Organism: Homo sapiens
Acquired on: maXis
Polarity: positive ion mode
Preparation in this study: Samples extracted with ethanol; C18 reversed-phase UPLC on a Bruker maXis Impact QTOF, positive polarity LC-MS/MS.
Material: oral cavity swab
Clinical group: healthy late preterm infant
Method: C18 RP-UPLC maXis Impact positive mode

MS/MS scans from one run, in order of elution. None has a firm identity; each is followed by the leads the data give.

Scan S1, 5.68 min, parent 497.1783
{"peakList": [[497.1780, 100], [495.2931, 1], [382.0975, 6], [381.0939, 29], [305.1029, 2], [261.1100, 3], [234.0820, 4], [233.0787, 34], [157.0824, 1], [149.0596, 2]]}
Likely formula C25H30O9 ([M+Na]+, ion C25H30NaO9+).

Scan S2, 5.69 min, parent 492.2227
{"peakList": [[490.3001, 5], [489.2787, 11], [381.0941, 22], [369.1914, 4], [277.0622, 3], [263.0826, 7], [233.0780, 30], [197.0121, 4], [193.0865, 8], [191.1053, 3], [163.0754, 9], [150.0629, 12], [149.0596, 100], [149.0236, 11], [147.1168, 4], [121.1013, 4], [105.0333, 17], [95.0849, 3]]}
Likely formula C25H30O9 ([M+NH4]+, ion C25H34NO9+). Another ion of the same compound would help confirm this.
Peak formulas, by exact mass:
  105.0333 C7H5O+
  149.0236 C8H5O3+
  149.0596 C9H9O2+
  163.0754 C10H11O2+
  193.0865 C11H13O3+

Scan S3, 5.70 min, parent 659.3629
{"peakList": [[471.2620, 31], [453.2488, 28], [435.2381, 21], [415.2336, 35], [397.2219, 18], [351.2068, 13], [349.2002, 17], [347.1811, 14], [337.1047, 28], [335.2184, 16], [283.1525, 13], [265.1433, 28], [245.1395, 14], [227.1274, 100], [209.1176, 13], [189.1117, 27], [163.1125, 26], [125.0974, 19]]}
Tentative composition C33H55O13+. This scan alone may not settle the call.
Peak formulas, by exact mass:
  125.0974 C8H13O+
  163.1125 C11H15O+
  189.1117 C9H17O4+
  209.1176 C12H17O3+
  227.1274 C12H19O4+
  245.1395 C12H21O5+
  265.1433 C15H21O4+
  347.1811 C27H23+
  397.2219 C21H33O7+
  415.2336 C21H35O8+
  435.2381 C24H35O7+
  453.2488 C24H37O8+
